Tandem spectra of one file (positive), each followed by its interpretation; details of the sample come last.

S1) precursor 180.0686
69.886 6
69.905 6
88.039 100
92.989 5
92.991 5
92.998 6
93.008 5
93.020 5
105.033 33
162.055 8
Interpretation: C6H14NO3S+; most likely C6H13NO3S as [M+H]+. No structure assigned. Likely class: Carboxylic acids and derivatives. (p = 0.79). RT = 2.0 min.
Annotated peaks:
- 88.039 C3H6NO2+ (loss of C3H8OS)
Possible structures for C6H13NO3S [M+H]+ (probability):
- S-Propylcysteine sulphoxide, CCC[S+]([O-])CC(N)C(=O)O (0.10)
- other (0.90)

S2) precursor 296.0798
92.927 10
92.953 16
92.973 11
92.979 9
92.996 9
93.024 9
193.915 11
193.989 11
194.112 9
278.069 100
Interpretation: Mass differences fit H2O to 278.069. Formula candidates: C10H18NO7S+, score 0.11. RT = 2.4 min

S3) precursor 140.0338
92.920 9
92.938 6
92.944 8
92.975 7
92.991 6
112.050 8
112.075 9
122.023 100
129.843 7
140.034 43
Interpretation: Best ion formula, uncertain: C6H6NO3+. (p = 0.85). RT = 3.6 min.
Annotated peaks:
- 122.023 C6H4NO2+ (loss of H2O)
- 140.034 C6H6NO3+ precursor
Possible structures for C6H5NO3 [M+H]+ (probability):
- 6-hydroxynicotinate, O=C(O)c1ccc(=O)[nH]c1 (0.09)
- 2-oxo-1H-pyridine-3-carboxylic acid, O=C(O)c1ccc[nH]c1=O (0.05)
- other (0.86)

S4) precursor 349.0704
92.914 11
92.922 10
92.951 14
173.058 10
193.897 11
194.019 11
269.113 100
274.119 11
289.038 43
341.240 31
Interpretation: Mass differences fit SO3 to 269.113. RT = 4.4 min

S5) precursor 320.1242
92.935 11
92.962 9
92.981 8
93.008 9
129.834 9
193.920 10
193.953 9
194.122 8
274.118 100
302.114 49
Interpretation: C15H18N3O5+; most likely C15H17N3O5 as [M+H]+. No structure assigned. (p = 0.82). RT = 4.5 min.
Annotated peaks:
- 92.981 CHO5+
- 93.008 C4HN2O+
- 274.118 C14H16N3O3+ (loss of CH2O2)

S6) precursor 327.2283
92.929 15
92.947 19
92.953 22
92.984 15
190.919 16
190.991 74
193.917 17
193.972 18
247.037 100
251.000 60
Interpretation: Unassigned. RT = 5.0 min

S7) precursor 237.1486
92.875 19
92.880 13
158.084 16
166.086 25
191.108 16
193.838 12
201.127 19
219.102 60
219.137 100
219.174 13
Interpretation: The ion is C14H21O3+. Much of the strong signal is not assigned to this ion. RT = 5.5 min

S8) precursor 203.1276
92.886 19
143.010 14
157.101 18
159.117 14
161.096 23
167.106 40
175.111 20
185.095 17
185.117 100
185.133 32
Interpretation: The ion is C10H19O4+. Much of the strong signal is not assigned to this ion. RT = 6.2 min

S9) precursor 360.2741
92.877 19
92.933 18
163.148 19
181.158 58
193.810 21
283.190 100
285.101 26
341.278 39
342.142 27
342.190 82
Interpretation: C19H38NO5+; most likely C19H37NO5 as [M+H]+. No structure assigned. Much of the strong signal is not assigned to this ion. RT = 7.0 min

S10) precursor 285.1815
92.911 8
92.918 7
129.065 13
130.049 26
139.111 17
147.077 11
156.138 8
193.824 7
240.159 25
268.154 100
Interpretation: Best ion formula, uncertain: C14H25N2O4+. This scan alone may not settle the call. (p = 0.78). RT = 7.5 min.
Annotated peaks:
- 129.065 C5H9N2O2+
- 130.049 C5H8NO3+
- 139.111 C9H15O+
- 147.077 C5H11N2O3+
- 156.138 C9H18NO+
- 240.159 C13H22NO3+ (loss of CH3NO)
- 268.154 C14H22NO4+ (loss of NH3)

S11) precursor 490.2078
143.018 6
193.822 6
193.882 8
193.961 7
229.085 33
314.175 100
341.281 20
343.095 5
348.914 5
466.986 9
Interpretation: Best ion formula, uncertain: C25H32NO9+. This scan alone may not settle the call. (p = 0.78). RT = 7.7 min.
Annotated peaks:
- 143.018 C2H7O7+
- 229.085 C14H13O3+
- 314.175 C19H24NO3+
- 343.095 C22H15O4+

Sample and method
Species: Homo sapiens
Instrument: LTQ Orbitrap
Time: 24 h
Treatment: bilberry (Vaccinium myrtillus) supplement
Material: urine
Method: positive ionization, DDA, LTQ Orbitrap
Title: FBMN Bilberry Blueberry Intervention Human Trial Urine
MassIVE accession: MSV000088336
